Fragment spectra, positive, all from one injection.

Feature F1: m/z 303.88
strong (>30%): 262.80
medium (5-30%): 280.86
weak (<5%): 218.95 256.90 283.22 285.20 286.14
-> Likely inorganic or metal-containing ion. (p = 0.65). Retention 13.6 min. Collision energy 35.

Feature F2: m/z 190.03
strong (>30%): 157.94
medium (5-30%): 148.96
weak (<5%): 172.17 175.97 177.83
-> Likely inorganic or metal-containing ion. (p = 0.65) The spectrum may be mixed. Retention 13.6 min. Collision energy 35.

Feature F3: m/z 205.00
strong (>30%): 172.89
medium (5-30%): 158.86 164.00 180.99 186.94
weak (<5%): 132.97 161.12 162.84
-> Likely inorganic or metal-containing ion. (p = 0.65). Retention 13.7 min. Collision energy 35.

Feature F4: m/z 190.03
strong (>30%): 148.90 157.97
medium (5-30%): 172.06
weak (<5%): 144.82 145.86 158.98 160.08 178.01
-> Likely inorganic or metal-containing ion. (p = 0.65) The spectrum may be mixed. Retention 14.4 min. Collision energy 35.

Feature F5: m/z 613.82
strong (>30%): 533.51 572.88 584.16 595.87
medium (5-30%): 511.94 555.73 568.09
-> Likely inorganic or metal-containing ion. (p = 0.65) The spectrum may be mixed. Retention 14.7 min. Collision energy 35.

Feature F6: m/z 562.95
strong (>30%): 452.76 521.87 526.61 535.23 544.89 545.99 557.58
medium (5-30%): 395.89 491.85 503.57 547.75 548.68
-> Likely inorganic or metal-containing ion. (p = 0.65). Retention 14.8 min. Collision energy 35.

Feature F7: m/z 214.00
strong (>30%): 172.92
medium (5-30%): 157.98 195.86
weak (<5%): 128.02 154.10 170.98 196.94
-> Likely inorganic or metal-containing ion. (p = 0.65). Retention 14.9 min. Collision energy 35.

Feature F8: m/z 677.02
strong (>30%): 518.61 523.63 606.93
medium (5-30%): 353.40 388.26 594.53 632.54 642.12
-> Likely inorganic or metal-containing ion. (p = 0.65). Retention 14.9 min. Collision energy 35.

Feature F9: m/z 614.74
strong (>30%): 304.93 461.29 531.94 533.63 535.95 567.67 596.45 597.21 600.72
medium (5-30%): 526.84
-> Likely inorganic or metal-containing ion. (p = 0.65). Retention 15.0 min. Collision energy 35.

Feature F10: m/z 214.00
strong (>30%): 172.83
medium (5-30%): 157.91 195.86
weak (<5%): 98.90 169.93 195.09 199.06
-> Likely inorganic or metal-containing ion. (p = 0.65). Retention 15.2 min. Collision energy 35.

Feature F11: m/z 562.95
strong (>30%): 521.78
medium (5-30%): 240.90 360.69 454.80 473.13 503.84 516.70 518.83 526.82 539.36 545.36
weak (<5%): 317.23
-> Likely inorganic or metal-containing ion. (p = 0.65). Retention 15.2 min. Collision energy 35.

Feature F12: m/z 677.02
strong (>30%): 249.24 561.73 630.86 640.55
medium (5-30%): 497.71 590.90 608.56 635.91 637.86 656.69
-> Likely inorganic or metal-containing ion. (p = 0.65). Retention 15.4 min. Collision energy 35.

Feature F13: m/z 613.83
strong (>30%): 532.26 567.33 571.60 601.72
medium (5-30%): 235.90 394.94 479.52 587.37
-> Likely inorganic or metal-containing ion. (p = 0.65). Retention 15.6 min. Collision energy 35.

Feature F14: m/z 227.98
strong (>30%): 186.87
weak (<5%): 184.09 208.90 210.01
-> Likely inorganic or metal-containing ion. (p = 0.65) The spectrum may be mixed. Retention 15.6 min. Collision energy 35.

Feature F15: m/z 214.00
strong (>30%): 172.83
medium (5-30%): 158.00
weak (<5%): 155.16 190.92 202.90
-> Likely inorganic or metal-containing ion. (p = 0.65). Retention 15.8 min. Collision energy 35.

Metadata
Mass spectrometer: LTQ-FT (Thermo Fisher Scientific)
Sample: blank injection
Title: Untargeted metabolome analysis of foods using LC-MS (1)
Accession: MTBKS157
